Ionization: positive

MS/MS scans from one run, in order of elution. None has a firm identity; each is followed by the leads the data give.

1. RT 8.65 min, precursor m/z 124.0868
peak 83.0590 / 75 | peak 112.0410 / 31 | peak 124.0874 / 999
Ion formula C6H10N3+; adduct and structure open. A better scan would help confirm this.

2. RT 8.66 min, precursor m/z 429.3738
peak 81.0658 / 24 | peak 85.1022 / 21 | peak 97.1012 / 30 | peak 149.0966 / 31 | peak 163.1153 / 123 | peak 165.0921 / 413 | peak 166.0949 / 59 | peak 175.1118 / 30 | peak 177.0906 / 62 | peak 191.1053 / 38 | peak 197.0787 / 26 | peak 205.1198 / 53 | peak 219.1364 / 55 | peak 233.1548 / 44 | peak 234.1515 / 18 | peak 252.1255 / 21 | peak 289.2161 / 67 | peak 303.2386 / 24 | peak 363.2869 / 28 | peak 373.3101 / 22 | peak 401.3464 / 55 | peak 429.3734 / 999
Ion formula C29H49O2+; adduct and structure open.

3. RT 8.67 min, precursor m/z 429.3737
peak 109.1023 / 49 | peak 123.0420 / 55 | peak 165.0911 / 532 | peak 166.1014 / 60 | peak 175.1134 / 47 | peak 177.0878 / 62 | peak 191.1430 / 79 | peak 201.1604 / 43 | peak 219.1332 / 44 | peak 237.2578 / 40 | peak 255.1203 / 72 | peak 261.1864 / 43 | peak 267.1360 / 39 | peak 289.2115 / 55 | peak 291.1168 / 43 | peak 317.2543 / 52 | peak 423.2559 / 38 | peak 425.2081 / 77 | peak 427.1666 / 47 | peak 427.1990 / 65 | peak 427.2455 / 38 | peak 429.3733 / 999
Ion formula probably C29H49O2+.
Assigned peaks: 429.3733 C29H49O2+ (precursor); 261.1864 C17H25O2+; 237.2578 C17H33+; 191.1430 C13H19O+; 165.0911 C10H13O2+

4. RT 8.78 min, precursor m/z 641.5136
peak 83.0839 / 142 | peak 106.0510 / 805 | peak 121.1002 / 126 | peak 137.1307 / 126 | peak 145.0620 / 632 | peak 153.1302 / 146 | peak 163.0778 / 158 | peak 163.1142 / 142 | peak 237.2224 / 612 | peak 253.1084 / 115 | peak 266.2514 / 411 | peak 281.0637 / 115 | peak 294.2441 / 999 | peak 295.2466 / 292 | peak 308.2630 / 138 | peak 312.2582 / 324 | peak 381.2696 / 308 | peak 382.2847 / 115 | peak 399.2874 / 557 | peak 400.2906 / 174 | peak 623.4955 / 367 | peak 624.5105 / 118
Ion formula C36H69N2O7+; adduct and structure open. A better scan would help confirm this.

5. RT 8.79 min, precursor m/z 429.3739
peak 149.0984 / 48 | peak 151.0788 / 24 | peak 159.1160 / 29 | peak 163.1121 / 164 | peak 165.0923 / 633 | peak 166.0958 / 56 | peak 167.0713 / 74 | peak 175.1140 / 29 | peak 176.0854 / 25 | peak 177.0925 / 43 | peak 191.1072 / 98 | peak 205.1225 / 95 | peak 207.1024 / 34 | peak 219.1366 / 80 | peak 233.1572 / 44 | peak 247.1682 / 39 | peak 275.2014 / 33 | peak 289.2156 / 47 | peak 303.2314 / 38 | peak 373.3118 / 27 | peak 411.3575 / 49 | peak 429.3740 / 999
Ion formula C29H49O2+; adduct and structure open. A better scan would help confirm this.

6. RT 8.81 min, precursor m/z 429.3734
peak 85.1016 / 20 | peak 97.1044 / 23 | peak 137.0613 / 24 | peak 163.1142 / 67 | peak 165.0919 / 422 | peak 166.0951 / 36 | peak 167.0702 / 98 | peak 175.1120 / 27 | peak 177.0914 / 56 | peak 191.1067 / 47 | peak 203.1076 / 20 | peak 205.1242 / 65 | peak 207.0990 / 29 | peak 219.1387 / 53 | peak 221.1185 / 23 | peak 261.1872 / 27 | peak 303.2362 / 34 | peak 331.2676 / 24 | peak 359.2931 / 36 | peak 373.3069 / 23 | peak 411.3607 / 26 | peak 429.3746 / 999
Ion formula probably C29H49O2+.
Assigned peaks: 429.3746 C29H49O2+ (precursor); 411.3607 C29H47O+ loss of H2O; 359.2931 C24H39O2+ loss of C5H10; 219.1387 C14H19O2+; 203.1076 C13H15O2+; 191.1067 C12H15O2+; 177.0914 C11H13O2+; 175.1120 C12H15O+; 165.0919 C10H13O2+; 85.1016 C6H13+

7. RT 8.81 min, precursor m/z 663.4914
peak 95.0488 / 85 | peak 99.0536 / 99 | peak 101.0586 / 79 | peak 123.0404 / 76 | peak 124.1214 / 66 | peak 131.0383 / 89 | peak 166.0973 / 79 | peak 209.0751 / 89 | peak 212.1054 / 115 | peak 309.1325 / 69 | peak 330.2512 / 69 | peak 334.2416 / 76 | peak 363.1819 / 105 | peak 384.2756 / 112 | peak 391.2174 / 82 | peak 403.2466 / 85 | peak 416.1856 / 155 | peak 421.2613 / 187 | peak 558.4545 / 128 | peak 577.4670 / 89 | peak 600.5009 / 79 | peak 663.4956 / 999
Ion C36H68N2NaO7+, likely [M+Na]+ of C36H68N2O7; structure open. This ion alone may not settle the call.
Assigned peaks: 663.4956 C36H68N2NaO7+ (precursor); 558.4545 C35H60NO4+; 403.2466 C22H36NaO5+; 391.2174 C19H32N2NaO5+; 384.2756 C21H38NO5+; 334.2416 C23H30N2+•; 101.0586 C5H9O2+; 99.0536 C2H8N2NaO+; 95.0488 C6H7O+

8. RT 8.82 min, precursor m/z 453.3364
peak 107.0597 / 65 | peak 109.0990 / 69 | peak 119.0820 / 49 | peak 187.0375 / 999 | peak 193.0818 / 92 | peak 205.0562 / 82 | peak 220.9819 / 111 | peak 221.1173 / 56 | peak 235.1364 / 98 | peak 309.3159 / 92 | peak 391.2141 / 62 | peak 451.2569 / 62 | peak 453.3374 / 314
Ion formula probably C30H45O3+.
Assigned peaks: 453.3374 C30H45O3+ (precursor); 221.1173 C13H17O3+; 187.0375 C11H7O3+
